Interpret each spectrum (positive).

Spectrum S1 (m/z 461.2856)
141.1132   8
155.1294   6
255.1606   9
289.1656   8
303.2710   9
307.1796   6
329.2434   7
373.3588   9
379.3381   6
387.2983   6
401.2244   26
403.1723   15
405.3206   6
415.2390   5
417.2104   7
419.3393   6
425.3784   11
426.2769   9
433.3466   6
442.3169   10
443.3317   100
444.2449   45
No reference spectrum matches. No confident formula. By mass alone: 155.1294 C7H15N4+, 141.1132 C6H13N4+. RT 598 s.

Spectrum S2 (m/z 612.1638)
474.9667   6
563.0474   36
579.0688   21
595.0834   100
Likely siloxane background ion. A better scan would help confirm this. Estimated probability 0.93. RT 858 s.

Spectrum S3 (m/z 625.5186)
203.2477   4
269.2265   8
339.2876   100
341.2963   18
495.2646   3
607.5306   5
Tentative composition C41H69O4+. RT 943 s.

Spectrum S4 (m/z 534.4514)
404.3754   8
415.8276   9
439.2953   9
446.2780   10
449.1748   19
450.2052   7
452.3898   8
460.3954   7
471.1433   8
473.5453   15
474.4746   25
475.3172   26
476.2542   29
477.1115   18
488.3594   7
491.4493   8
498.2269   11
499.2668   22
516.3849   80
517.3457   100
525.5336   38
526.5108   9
Tentative composition C33H60NO4+. RT 1966 s.

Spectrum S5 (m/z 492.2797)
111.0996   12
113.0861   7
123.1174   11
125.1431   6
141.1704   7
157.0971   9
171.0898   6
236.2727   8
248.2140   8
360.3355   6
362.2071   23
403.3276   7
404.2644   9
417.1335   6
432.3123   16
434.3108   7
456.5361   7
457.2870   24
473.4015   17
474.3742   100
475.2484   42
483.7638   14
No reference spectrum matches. No confident formula. By mass alone: 157.0971 C7H13N2O2+, 123.1174 C9H15+. RT 760 s.

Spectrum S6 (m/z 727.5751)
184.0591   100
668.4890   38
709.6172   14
Tentative composition C41H80N2O6P+. A better scan would help confirm this. RT 1035 s.

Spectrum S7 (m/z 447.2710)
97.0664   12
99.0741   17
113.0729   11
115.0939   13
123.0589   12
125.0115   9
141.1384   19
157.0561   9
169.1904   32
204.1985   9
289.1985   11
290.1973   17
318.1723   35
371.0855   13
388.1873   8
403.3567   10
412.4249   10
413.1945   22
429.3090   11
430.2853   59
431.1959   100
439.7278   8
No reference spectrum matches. No confident formula. By mass alone: 141.1384 C8H17N2+. RT 802 s.

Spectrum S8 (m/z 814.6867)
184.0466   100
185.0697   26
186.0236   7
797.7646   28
Tentative composition C47H94N2O6P+. What was isolated is the M+1 isotope of that ion. RT 1410 s.

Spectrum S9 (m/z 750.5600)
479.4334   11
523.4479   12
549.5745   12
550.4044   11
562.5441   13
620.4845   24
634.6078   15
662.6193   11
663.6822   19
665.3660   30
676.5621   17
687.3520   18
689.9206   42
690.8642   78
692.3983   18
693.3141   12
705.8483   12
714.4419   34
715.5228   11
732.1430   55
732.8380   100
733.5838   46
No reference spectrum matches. No confident formula. Losses from the precursor: H2O + NH3 to 715.5228, C2H2O3 to 676.5621. RT 2033 s.

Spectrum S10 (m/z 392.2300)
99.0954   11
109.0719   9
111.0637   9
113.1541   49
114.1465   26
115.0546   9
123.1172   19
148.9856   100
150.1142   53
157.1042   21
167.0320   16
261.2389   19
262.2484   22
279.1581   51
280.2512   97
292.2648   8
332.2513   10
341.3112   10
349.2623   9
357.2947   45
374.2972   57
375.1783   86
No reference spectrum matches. No confident formula. By mass alone: 123.1172 C9H15+, 115.0546 C9H7+. RT 802 s.

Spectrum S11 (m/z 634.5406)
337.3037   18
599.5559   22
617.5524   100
Tentative composition C39H72NO5+. Much of the strong signal is not assigned to this ion. RT 1294 s.

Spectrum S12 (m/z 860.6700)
97.1010   7 <C7H13+>
111.1168   5 <C8H15+>
117.0911   15 <C6H13O2+>
131.0704   6 <C6H11O3+>
133.0861   100 <C6H13O3+>
175.0969   4 <C8H15O4+>
177.1123   31 <C8H17O4+>
221.1383   5 <C10H21O5+>
[M+NH4]+ of C44H90O14; a weak lead is CCCCCCCCCCCCCCCCCCOCCOCCOCCOCCOCCOCCOCCOCCOCCOCCOCCOCCOCCO or something close to it. Likely class: Organooxygen compounds. Estimated probability 0.54. RT 696 s.
Ranked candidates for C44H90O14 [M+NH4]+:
  CCCCCCCCCCCCCCCCCCOCCOCCOCCOCCOCCOCCOCCOCCOCCOCCOCCOCCOCCO: 54%
  something else: 46%

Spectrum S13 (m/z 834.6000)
184.0656   100
650.6141   3
773.7533   4
774.6571   31
775.5974   21 <C47H84O6P+>
Tentative composition C48H85NO8P+. Likely class: Glycerophospholipids. Estimated probability 0.90. RT 1217 s.

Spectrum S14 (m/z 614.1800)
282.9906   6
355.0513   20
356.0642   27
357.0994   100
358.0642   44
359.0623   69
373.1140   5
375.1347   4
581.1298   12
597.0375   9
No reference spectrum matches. Tentative formulas, best first: C29H32N3O10S+ (86% of fragment height). RT 1237 s.

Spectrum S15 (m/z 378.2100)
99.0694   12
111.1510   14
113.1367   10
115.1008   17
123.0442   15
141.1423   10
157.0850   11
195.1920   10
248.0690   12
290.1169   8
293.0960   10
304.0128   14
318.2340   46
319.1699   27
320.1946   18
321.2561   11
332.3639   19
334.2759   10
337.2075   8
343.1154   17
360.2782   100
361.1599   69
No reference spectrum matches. No confident formula. By mass alone: 123.0442 C7H7O2+. RT 2032 s.

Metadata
Instrument: LTQ Velos ETD
Method: LC-MS/MS lipidomics, positive mode
Run type: pooled QC
Title: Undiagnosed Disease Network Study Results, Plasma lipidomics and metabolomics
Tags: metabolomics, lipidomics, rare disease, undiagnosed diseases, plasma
